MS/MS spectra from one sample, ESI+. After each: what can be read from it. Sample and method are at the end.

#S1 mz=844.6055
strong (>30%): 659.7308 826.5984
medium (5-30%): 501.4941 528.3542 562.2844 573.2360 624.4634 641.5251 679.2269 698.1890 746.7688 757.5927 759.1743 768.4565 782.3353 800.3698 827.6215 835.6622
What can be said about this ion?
Ion formula probably C46H87NO10P+. This scan alone may not settle the call. Much of the strong signal is not assigned to this ion. Retention 5.9 min.

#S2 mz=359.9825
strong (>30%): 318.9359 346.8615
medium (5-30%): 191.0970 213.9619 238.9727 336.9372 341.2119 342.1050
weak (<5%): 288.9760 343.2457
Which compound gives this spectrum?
Likely inorganic or metal-containing ion. Retention 6.1 min.

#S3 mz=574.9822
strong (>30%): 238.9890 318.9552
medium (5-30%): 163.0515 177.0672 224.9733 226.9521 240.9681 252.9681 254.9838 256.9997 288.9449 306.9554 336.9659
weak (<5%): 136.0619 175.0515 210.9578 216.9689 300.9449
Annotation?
Likely inorganic or metal-containing ion. Retention 6.1 min.

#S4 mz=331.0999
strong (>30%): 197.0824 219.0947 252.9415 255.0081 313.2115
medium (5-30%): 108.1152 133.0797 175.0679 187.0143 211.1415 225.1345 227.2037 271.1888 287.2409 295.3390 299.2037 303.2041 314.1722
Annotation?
Ion formula probably C18H19O4S+. This scan alone may not settle the call. Much of the strong signal is not assigned to this ion. Retention 6.4 min.

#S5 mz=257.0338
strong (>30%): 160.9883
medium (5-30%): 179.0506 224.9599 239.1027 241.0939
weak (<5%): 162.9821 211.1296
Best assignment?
The ion is C7H15O6P2+. This scan alone may not settle the call. Much of the strong signal is not assigned to this ion. Retention 6.7 min.

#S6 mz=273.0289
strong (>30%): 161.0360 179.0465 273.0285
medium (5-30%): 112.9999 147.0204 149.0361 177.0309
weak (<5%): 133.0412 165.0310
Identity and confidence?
Likely metal adduct ion. Retention 6.7 min.

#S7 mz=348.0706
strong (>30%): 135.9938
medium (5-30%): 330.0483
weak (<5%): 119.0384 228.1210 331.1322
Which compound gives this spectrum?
[M+H]+ of C10H14N5O7P; a weak lead is adenosine 5'-monophosphate, Nc1ncnc2c1ncn2C1OC(COP(=O)(O)O)C(O)C1O or something close to it. This scan alone may not settle the call. Retention 6.8 min.
Possible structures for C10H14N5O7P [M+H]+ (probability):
adenosine 5'-monophosphate, Nc1ncnc2c1ncn2C1OC(COP(=O)(O)O)C(O)C1O 0.43
2'-Adenylic acid, Nc1ncnc2c1ncn2C1OC(CO)C(O)C1OP(=O)(O)O 0.07
3'-AMP, Nc1ncnc2c1ncn2C1OC(CO)C(OP(=O)(O)O)C1O 0.05
Alpha-adenosine monophosphate, Nc1ncnc2ncn(C3OC(COP(=O)(O)O)C(O)C3O)c12 0.03
something else 0.42

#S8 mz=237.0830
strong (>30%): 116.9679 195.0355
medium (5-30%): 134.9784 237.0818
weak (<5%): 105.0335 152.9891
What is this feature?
Reads as calcium adduct ion (CaC8H21O3S+). Retention 7.4 min.

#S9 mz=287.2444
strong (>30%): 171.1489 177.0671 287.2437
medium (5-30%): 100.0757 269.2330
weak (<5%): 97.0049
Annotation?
The ion is C14H31N4O2+. Retention 7.7 min.
Annotated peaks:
100.0757: C5H10NO+
171.1489: C9H19N2O+
269.2330: C14H29N4O+ (loss of H2O)
287.2437: C14H31N4O2+ (precursor)

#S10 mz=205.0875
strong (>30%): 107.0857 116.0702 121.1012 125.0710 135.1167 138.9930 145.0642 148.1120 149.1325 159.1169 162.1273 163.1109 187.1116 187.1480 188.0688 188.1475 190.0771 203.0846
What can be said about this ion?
Fragments with one fitting formula: 107.0857 C8H11+. Formula: undetermined. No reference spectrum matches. Retention 7.8 min.

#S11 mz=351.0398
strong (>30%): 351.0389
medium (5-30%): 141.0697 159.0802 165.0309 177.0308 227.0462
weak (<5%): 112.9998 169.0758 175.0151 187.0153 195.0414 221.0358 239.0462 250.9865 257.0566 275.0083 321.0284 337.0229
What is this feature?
Reads as calcium adduct ion (CaC14H15O8+). Retention 8.2 min.

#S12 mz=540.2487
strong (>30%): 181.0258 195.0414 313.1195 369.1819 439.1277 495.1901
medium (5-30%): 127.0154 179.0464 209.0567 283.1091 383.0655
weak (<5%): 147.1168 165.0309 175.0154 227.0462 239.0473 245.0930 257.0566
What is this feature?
Precursor loses C2H7N to 495.1901. Candidate ion formulas, none certain: C23H44NO9P2+ (100% of fragment height). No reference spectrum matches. Retention 8.4 min.

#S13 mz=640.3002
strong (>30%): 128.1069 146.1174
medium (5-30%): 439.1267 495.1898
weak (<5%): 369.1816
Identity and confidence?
Fragments with one fitting formula: 146.1174 C7H16NO2+, 128.1069 C7H14NO+. Formula: undetermined. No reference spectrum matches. Retention 8.4 min.

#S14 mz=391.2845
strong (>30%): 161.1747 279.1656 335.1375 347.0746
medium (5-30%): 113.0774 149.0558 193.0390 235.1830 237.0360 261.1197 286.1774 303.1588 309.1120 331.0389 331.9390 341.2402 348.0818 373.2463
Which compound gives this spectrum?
Ion formula probably C24H39O4+. Much of the strong signal is not assigned to this ion. Retention 8.6 min.

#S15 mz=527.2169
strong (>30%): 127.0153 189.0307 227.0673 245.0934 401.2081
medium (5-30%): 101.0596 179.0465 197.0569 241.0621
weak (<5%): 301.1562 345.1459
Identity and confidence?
C22H41O10P2+; most likely C22H40O10P2 as [M+H]+. No structure assigned. Retention 8.7 min.
Annotated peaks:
101.0596: C5H9O2+
127.0153: C2H8O4P+
179.0465: C6H12O4P+
189.0307: C7H10O4P+
197.0569: C6H14O5P+
227.0673: C7H16O6P+
241.0621: C11H14O4P+
245.0934: C11H18O4P+
401.2081: C20H34O6P+
Possible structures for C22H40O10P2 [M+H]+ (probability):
COP(=O)(OC)OCC(CO)(CO)COP(=O)(OC)Oc1ccc(C(C)(C)C)cc1C(C)(C)C (in silico) 0.14
something else 0.86

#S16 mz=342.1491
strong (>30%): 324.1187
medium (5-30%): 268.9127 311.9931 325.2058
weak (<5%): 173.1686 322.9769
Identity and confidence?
The ion is C23H20NO2+. This scan alone may not settle the call. Retention 8.8 min.

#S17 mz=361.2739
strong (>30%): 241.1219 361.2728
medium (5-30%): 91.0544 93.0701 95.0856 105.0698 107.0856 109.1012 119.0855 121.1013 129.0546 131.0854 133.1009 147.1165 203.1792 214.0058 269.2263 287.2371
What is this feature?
The ion is C23H37O3+. Retention 9.6 min.
Annotated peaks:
91.0544: C7H7+
93.0701: C7H9+
95.0856: C7H11+
105.0698: C8H9+
107.0856: C8H11+
109.1012: C8H13+
119.0855: C9H11+
121.1013: C9H13+
129.0546: C6H9O3+
131.0854: C10H11+
133.1009: C10H13+
147.1165: C11H15+
203.1792: C15H23+
269.2263: C20H29+ (loss of C3H8O3)
287.2371: C20H31O+ (loss of C3H6O2)
361.2728: C23H37O3+ (precursor)

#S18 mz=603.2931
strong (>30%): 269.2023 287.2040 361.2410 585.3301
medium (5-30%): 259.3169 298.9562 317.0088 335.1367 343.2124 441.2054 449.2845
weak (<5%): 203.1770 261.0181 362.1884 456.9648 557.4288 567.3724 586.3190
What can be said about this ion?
Ion formula probably C29H48O11P+. This scan alone may not settle the call. Retention 9.6 min.

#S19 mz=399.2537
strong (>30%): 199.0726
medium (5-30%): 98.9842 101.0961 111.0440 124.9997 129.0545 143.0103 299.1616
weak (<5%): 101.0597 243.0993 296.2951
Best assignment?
Fragments with one fitting formula: 129.0545 C6H9O3+, 111.0440 C6H7O2+, 101.0961 C6H13O+. Formula: undetermined. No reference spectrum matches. Retention 9.7 min.

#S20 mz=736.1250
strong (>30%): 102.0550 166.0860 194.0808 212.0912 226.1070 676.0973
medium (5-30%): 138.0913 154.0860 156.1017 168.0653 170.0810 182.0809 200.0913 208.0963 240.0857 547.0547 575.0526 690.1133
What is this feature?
Fragments with one fitting formula: 170.0810 C8H12NO3+, 168.0653 C8H10NO3+, 156.1017 C8H14NO2+, 154.0860 C8H12NO2+, 138.0913 C8H12NO+, 102.0550 C4H8NO2+. Formula: undetermined. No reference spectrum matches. Retention 9.8 min.

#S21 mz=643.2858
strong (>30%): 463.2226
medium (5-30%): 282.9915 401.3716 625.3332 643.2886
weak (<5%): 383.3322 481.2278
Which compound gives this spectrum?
A weak lead: LPI 20:4, C29H49O12P, [M+Na]+. This scan alone may not settle the call. Retention 10.0 min.
Annotated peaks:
463.2226: C23H37NaO6P+
643.2886: C29H49NaO12P+ (precursor)

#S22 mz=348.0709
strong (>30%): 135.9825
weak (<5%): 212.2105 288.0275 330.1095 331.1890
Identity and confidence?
[M+H]+ of C10H14N5O7P; a weak lead is adenosine 5'-monophosphate, Nc1ncnc2c1ncn2C1OC(COP(=O)(O)O)C(O)C1O or something close to it. This scan alone may not settle the call. Retention 10.1 min.
Possible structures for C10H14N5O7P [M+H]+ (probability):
adenosine 5'-monophosphate, Nc1ncnc2c1ncn2C1OC(COP(=O)(O)O)C(O)C1O 0.33
2'-Adenylic acid, Nc1ncnc2c1ncn2C1OC(CO)C(O)C1OP(=O)(O)O 0.10
3'-AMP, Nc1ncnc2c1ncn2C1OC(CO)C(OP(=O)(O)O)C1O 0.08
Alpha-adenosine monophosphate, Nc1ncnc2ncn(C3OC(COP(=O)(O)O)C(O)C3O)c12 0.03
something else 0.46

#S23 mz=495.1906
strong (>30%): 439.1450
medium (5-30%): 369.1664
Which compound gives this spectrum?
Candidate ion formulas, none certain: C21H37O9P2+ (93% of fragment height). If right, neutral C21H36O9P2, [M+H]+. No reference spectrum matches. Retention 10.1 min.

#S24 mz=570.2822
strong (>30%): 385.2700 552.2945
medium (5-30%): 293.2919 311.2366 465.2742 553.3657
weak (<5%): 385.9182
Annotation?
The ion is C28H45NO9P+. This scan alone may not settle the call. Much of the strong signal is not assigned to this ion. Retention 10.3 min.

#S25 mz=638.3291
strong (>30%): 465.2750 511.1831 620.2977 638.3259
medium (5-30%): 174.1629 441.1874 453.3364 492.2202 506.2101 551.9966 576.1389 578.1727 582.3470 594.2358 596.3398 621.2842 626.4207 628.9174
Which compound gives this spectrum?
Candidate ion formulas, none certain: C29H53NO12P+ (47% of fragment height). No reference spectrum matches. Retention 10.3 min.

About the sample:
Organism or sample type: Homo sapiens
Instrument: LTQ Orbitrap Velos
Treatment: mock infection
Time: 36 h
Method: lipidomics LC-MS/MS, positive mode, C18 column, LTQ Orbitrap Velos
Strain: Calu-3
Extract: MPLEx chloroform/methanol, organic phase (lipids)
Material: cultured lung cells, lipid extract
Title: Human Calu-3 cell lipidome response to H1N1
Tags: omics, lipidomics, H7N9
Repository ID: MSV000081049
